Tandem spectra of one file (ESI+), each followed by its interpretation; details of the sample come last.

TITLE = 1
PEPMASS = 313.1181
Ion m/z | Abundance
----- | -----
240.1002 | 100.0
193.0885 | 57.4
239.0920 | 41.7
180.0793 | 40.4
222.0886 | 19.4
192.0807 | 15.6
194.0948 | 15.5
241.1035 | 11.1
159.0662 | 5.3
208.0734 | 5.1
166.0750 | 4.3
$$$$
Likely formula C17H16N2O4 ([M+H]+, ion C17H17N2O4+). It comes off at 4.0 min.
Fragment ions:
- 180.0793 C13H10N+
- 192.0807 C14H10N+
- 193.0885 C14H11N+•
- 222.0886 C12H14O4+•
- 240.1002 C15H14NO2+ (loss of C2H3NO2)
Candidates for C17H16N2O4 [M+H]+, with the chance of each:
- O=C(O)C1Cc2c([nH]c3ccccc23)C(c2ccc(CO)o2)N1 (in silico) 0.17
- NC(=O)C1C2C3COC(O3)C(=O)C2C2c3ccccc3C=CN12 0.04
- not listed 0.79

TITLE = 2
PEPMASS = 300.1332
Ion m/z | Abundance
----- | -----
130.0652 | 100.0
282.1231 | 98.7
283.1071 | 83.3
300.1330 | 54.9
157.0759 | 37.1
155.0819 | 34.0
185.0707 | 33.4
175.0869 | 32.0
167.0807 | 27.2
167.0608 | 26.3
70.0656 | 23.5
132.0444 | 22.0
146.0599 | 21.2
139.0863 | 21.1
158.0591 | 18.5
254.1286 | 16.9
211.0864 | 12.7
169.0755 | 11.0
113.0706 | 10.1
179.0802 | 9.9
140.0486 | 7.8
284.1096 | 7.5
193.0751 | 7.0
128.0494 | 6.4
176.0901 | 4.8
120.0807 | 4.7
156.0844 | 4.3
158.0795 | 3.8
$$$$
Tentatively O=C1C2CC3(O)c4ccccc4NC3N2C(=O)C2CCCN12 or a related isomer (C16H17N3O3, [M+H]+). It comes off at 4.0 min.
Fragment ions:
- 70.0656 C4H8N+
- 113.0706 C5H9N2O+
- 120.0807 C8H10N+
- 128.0494 C9H6N+
- 130.0652 C9H8N+
- 132.0444 C8H6NO+
- 139.0863 C7H11N2O+
- 140.0486 C10H6N+
- 146.0599 C9H8NO+
- 155.0819 C7H11N2O2+
- 157.0759 C10H9N2+
- 158.0591 C10H8NO+
- 167.0608 C11H7N2+
- 167.0807 C8H11N2O2+
- 169.0755 C11H9N2+
- 175.0869 C10H11N2O+
- 179.0802 C9H11N2O2+
- 185.0707 C11H9N2O+
- 193.0751 C13H9N2+
- 211.0864 C13H11N2O+ (loss of C3H7NO2)
- 254.1286 C15H16N3O+ (loss of CH2O2)
- 282.1231 C16H16N3O2+ (loss of H2O)
- 283.1071 C16H15N2O3+ (loss of NH3)
- 300.1330 C16H18N3O3+ (precursor)
Candidates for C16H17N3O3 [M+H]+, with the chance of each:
- O=C1C2CC3(O)c4ccccc4NC3N2C(=O)C2CCCN12 0.39
- not listed 0.61

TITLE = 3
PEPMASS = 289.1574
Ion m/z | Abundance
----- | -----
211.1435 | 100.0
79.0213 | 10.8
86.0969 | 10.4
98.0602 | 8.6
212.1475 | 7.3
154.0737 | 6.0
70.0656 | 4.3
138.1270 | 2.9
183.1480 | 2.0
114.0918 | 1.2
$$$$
Ranked ion formulas (unconfirmed): C13H25N2O3S+, score 0.85. Top candidate: [M+H]+ of C13H24N2O3S. Under C13H25N2O3S+: fragments: 211.1435 C11H19N2O2+, 98.0602 C5H8NO+, 86.0969 C5H12N+, 79.0213 C2H7OS+, 70.0656 C4H8N+. It comes off at 4.1 min.

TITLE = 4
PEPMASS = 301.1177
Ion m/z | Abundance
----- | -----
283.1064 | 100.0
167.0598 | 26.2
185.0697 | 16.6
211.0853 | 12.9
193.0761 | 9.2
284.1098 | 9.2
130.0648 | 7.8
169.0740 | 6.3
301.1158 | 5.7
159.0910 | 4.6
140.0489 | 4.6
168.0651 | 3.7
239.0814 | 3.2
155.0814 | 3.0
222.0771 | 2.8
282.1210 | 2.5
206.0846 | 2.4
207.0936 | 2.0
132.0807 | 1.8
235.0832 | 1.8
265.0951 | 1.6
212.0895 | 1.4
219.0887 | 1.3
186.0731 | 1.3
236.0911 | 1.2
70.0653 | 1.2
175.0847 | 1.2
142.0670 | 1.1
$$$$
Tentatively 3,4,5-trihydroxy-1-(9H-pyrido[3,4-b]indol-1-yl)pentan-1-one, O=C(CC(O)C(O)CO)c1nccc2c1[nH]c1ccccc12 (C16H16N2O4, [M+H]+). It comes off at 4.2 min.
Fragment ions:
- 130.0648 C9H8N+
- 140.0489 C10H6N+
- 159.0910 C10H11N2+
- 167.0598 C11H7N2+
- 185.0697 C11H9N2O+
- 193.0761 C13H9N2+
- 211.0853 C13H11N2O+ (loss of C3H6O3)
- 283.1064 C16H15N2O3+ (loss of H2O)
- 301.1158 C16H17N2O4+ (precursor)
Candidates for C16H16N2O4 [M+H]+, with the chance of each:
- 3,4,5-trihydroxy-1-(9H-pyrido[3,4-b]indol-1-yl)pentan-1-one, O=C(CC(O)C(O)CO)c1nccc2c1[nH]c1ccccc12 0.57
- not listed 0.43

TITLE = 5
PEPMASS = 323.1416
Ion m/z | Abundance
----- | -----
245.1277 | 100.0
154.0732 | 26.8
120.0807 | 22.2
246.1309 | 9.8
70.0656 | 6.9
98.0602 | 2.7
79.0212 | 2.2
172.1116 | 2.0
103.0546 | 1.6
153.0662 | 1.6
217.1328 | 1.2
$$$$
Ranked ion formulas (unconfirmed): C16H23N2O3S+, score 0.89. Top candidate: [M+H]+ of C16H22N2O3S. Under C16H23N2O3S+: main product ions: 245.1277 C14H17N2O2+, 120.0807 C8H10N+, 70.0656 C4H8N+. It comes off at 4.5 min.

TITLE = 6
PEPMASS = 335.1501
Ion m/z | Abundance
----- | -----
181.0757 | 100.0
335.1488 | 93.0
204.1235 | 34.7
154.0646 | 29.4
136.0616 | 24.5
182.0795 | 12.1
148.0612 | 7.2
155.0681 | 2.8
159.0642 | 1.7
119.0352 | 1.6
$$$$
Low-mass fragments fit 148.0612 C6H6N5+, 136.0616 C5H6N5+. Often a marker: 136.0616 (protonated adenine); isomers are possible. It comes off at 4.8 min.

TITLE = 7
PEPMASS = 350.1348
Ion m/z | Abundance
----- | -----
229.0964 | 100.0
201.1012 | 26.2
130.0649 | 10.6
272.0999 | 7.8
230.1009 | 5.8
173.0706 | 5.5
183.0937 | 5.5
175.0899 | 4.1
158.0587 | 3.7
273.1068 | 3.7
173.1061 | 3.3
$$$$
Low-mass fragments fit 130.0649 C9H8N+. Ranked ion formulas (unconfirmed): C16H20N3O6+, score 0.09. It comes off at 4.9 min.

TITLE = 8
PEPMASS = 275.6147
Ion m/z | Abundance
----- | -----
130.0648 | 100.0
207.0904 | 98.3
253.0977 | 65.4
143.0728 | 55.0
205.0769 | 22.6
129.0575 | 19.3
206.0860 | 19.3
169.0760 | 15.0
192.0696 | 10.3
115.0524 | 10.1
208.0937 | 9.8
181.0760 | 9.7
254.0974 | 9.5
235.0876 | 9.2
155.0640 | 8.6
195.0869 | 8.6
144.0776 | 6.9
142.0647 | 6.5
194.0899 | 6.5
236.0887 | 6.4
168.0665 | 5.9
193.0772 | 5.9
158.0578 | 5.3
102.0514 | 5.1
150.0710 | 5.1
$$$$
Unknown. It comes off at 4.9 min.

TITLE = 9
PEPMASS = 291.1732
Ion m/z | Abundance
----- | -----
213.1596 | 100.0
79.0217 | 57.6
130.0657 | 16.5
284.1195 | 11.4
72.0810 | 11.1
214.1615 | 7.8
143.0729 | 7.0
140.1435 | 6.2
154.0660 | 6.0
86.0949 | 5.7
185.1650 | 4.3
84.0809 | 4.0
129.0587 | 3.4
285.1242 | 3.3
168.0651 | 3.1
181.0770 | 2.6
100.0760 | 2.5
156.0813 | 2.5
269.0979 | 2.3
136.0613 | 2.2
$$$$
Ranked ion formulas (unconfirmed): C13H27N2O3S+, score 0.60. Top candidate: [M+H]+ of C13H26N2O3S. Under C13H27N2O3S+: fragment formulas: 213.1596 C11H21N2O2+, 185.1650 C10H21N2O+, 140.1435 C9H18N+, 130.0657 C9H8N+, 84.0809 C5H10N+, 79.0217 C2H7OS+, 72.0810 C4H10N+. It comes off at 5.1 min.

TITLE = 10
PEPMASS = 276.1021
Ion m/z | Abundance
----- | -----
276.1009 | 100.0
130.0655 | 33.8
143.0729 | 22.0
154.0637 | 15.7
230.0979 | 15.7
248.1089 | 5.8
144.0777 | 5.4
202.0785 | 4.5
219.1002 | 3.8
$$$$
Mass differences fit CH2O2 to 230.0979. Low-mass fragments fit 130.0655 C9H8N+. Often a marker: 130.0655 (indole methylene); isomers are possible. It comes off at 5.2 min.

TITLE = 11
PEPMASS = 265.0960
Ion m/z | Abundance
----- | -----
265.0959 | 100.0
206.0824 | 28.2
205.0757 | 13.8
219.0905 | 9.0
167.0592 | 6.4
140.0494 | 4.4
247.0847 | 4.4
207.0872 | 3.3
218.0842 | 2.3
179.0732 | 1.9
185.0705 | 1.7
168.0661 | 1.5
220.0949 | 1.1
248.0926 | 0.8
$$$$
Likely Perlolyrine, OCc1ccc(-c2nccc3c2[nH]c2ccccc23)o1 (C16H12N2O2, [M+H]+). It comes off at 5.2 min.
Fragment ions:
- 140.0494 C10H6N+
- 167.0592 C11H7N2+ (*c1nccc2c1[nH]c1ccccc12)
- 185.0705 C11H9N2O+ (loss of C5H4O)
- 205.0757 C14H9N2+ (loss of C2H4O2)
- 206.0824 C14H10N2+•
- 219.0905 C15H11N2+ (loss of CH2O2)
- 265.0959 C16H13N2O2+ (precursor)
Candidates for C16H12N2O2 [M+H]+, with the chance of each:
- Perlolyrine, OCc1ccc(-c2nccc3c2[nH]c2ccccc23)o1 0.71
- not listed 0.29

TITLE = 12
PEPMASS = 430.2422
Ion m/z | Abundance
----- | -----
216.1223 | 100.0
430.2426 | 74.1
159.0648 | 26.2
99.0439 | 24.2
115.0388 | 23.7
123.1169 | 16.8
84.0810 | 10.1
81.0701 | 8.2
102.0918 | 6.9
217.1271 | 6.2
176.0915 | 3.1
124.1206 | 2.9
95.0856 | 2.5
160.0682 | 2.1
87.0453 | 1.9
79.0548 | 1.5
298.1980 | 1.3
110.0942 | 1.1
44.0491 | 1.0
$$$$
Likely COC(=O)CCC(=O)OCCN1C(C)(C)CC(OC(=O)CCC(=O)OC)CC1(C)C (C21H35NO8, [M+H]+). It comes off at 5.2 min.
Fragment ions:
- 81.0701 C6H9+
- 84.0810 C5H10N+ tetrahydropyridinium (piperidine type)
- 99.0439 C5H7O2+
- 102.0918 C5H12NO+
- 115.0388 C5H7O3+ (*C(=O)CCC(=O)OC)
- 123.1169 C9H15+
- 159.0648 C7H11O4+ (*CCOC(=O)CCC(=O)OC)
- 216.1223 C10H18NO4+
- 430.2426 C21H36NO8+ (precursor)
Candidates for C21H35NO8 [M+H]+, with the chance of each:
- COC(=O)CCC(=O)OCCN1C(C)(C)CC(OC(=O)CCC(=O)OC)CC1(C)C 0.78
- not listed 0.22

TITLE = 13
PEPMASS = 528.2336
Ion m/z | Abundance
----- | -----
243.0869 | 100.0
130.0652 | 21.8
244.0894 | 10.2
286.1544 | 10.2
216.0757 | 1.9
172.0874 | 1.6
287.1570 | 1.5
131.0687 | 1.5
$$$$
Low-mass fragments fit 130.0652 C9H8N+. Often a marker: 130.0652 (indole methylene); isomers are possible. Ranked ion formulas (unconfirmed): C28H38N3O3S2+, score 0.29. It comes off at 5.3 min.

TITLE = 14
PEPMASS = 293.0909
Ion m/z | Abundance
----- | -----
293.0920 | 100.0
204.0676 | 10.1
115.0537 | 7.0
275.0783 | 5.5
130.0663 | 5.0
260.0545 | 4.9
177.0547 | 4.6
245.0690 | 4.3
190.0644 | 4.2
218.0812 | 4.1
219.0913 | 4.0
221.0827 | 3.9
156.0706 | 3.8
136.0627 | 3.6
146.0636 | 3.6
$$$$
Likely formula C17H12N2O3 ([M+H]+, ion C17H13N2O3+). It comes off at 5.4 min.
Fragment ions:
- 115.0537 C9H7+
- 136.0627 C7H8N2O+•
- 177.0547 C10H9O3+
- 190.0644 C14H8N+
- 204.0676 C14H8N2+•
- 219.0913 C15H11N2+ (loss of C2H2O3)
- 221.0827 C15H11NO+•
- 293.0920 C17H13N2O3+ (precursor)

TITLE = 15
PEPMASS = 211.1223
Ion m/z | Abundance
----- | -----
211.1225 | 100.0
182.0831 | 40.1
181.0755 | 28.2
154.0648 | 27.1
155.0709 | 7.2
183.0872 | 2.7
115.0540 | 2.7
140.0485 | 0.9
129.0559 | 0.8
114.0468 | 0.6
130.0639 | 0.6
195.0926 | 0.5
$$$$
Tentatively 1-propyl-9H-pyrido[3,4-b]indole, CCCc1nccc2c1[nH]c1ccccc12 (C14H14N2, [M+H]+). It comes off at 5.4 min.
Fragment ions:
- 115.0540 C9H7+ (loss of C5H8N2)
- 154.0648 C11H8N+ (loss of C3H7N)
- 181.0755 C12H9N2+ (loss of C2H6)
- 182.0831 C12H10N2+•
- 211.1225 C14H15N2+ (precursor)
Candidates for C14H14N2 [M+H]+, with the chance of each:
- 1-propyl-9H-pyrido[3,4-b]indole, CCCc1nccc2c1[nH]c1ccccc12 0.67
- not listed 0.33

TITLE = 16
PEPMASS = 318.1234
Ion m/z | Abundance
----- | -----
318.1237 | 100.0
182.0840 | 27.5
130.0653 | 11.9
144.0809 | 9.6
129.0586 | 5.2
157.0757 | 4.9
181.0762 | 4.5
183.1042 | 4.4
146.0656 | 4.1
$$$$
Low-mass fragments fit 157.0757 C10H9N2+, 144.0809 C10H10N+, 130.0653 C9H8N+. Often a marker: 130.0653 (indole methylene); isomers are possible. Ranked ion formulas (unconfirmed): C16H17FN3O3+, score 0.79; C19H16N3O2+, score 0.16. Top candidate: [M+H]+ of C16H16FN3O3. It comes off at 5.4 min.

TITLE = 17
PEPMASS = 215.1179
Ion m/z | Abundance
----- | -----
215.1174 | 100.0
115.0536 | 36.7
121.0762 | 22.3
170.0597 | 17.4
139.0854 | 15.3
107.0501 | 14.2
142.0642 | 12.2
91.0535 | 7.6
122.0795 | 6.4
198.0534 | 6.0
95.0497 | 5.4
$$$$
Likely formula C13H14N2O ([M+H]+, ion C13H15N2O+). It comes off at 5.5 min.
Fragment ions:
- 91.0535 C7H7+
- 95.0497 C6H7O+
- 115.0536 C9H7+
- 121.0762 C7H9N2+ (loss of C6H6O)
- 139.0854 C7H11N2O+ (loss of C6H4)
- 142.0642 C10H8N+ (loss of C3H7NO)
- 170.0597 C11H8NO+ (loss of C2H7N)
- 215.1174 C13H15N2O+ (precursor)
Candidates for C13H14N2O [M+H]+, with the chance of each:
- 3-(1H-indol-3-yl)-N,N-dimethylprop-2-enamide, CN(C)C(=O)C=Cc1c[nH]c2ccccc12 0.12
- not listed 0.88

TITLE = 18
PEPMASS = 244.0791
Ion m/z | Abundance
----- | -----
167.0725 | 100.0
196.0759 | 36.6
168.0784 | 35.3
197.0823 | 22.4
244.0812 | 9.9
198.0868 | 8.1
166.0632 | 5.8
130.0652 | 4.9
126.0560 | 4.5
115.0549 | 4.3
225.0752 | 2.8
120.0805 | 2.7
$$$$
Likely formula C14H13NOS ([M+H]+, ion C14H14NOS+). It comes off at 5.7 min.
Fragment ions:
- 115.0549 C9H7+
- 130.0652 C9H8N+
- 167.0725 C12H9N+•
- 196.0759 C13H10NO+ (loss of CH4S)
- 197.0823 C13H11NO+•
- 244.0812 C14H14NOS+ (precursor)

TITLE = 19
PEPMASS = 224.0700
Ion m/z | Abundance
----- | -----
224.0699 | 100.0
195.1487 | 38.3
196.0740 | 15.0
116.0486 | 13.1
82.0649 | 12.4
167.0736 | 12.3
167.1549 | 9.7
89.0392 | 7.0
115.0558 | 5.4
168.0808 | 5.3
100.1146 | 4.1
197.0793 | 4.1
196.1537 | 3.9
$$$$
Ion formula C14H10NO2+; adduct and structure open. This ion alone may not settle the call. It comes off at 5.8 min.

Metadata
Instrument: ESI-qQTOF Impact II
Run details: method: positive mode UPLC-MS/MS; medium: A1 medium; run type: medium control; extract: ethyl acetate crude extract
Data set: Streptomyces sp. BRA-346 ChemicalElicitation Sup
